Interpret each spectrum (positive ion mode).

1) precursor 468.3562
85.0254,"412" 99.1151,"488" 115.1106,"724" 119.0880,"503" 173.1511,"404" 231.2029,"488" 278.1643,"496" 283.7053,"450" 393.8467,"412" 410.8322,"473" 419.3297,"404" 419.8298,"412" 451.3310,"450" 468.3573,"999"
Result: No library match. No formula scored well. Precursor loses NH3 to 451.3310. Eluted at 395 s.

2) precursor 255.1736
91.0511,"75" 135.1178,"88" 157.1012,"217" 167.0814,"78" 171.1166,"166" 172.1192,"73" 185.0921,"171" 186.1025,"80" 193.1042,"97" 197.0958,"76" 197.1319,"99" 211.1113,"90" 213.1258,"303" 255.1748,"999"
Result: Ion formula probably C18H23O+. Eluted at 402 s.

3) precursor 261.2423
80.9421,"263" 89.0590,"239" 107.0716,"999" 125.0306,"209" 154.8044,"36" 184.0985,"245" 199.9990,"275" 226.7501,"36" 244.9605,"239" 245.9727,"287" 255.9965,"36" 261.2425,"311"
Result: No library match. Candidate ion formulas, none certain: C15H33O3+ (score 0.13, explains 29%). By mass alone: 89.0590 C4H9O2+. Often a marker: 89.0590 (polyethylene glycol unit); isomers are possible. Eluted at 393 s.

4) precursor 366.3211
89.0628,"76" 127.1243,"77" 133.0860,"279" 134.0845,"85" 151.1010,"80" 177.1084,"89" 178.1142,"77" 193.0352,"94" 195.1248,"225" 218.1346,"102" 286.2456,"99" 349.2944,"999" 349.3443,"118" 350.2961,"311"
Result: Ion C19H44NO5+, likely [M+NH4]+ of C19H40O5; structure open. A better scan would help confirm this. Estimated probability 0.92. Eluted at 392 s.
Fragment ions: 349.2944 = C19H41O5+ (NH3 lost)
Chance of each structure for C19H40O5 [M+NH4]+: 2-[2-[2-(2-undecoxyethoxy)ethoxy]ethoxy]ethanol, CCCCCCCCCCCOCCOCCOCCOCCO: 14% | 2-[2-[2-[2-(9-methyldecoxy)ethoxy]ethoxy]ethoxy]ethanol, CC(C)CCCCCCCCOCCOCCOCCOCCO: 6% | 2-[2-[2-[2-(8-methyldecoxy)ethoxy]ethoxy]ethoxy]ethanol, CCC(C)CCCCCCCOCCOCCOCCOCCO: 3% | other: 77%

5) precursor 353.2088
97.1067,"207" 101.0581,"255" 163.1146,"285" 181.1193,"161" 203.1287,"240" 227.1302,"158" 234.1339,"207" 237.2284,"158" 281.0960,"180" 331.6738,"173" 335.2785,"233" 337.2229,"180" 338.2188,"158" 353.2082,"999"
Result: Ion formula probably C18H34KO4+. Another ion of the same compound would help confirm this. Much of the strong signal is not assigned to this ion. Eluted at 399 s.

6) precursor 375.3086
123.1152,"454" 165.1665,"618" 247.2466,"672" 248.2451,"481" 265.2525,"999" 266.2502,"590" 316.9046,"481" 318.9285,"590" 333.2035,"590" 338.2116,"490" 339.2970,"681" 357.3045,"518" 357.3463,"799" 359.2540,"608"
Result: Ion formula probably C21H43O5+. A better scan would help confirm this. Much of the strong signal is not assigned to this ion. Eluted at 374 s.

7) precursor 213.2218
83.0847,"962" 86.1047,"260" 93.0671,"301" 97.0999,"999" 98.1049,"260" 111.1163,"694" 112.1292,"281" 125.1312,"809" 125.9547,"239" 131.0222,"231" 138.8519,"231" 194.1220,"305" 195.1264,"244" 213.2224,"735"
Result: Ion formula probably C14H29O+. Estimated probability 0.83. Eluted at 371 s.
Fragment ions: 213.2224 = C14H29O+ (precursor) | 125.1312 = C9H17+ (C5H12O lost) | 111.1163 = C8H15+ | 97.0999 = C7H13+ | 83.0847 = C6H11+

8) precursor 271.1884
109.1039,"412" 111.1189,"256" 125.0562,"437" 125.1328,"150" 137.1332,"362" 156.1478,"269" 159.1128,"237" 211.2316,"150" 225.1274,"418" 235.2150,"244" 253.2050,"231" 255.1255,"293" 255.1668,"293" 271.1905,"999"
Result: Ion formula probably C15H27O4+. May be an in-source fragment. Much of the strong signal is not assigned to this ion. Eluted at 382 s.

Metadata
Sample origin: Homo sapiens
Acquired on: maXis
Method: C18 positive ESI, maXis Q-TOF
Treatment: personal products resumed
Material: skin swab, Armpit
Clinical group: healthy
Time: week 8
Data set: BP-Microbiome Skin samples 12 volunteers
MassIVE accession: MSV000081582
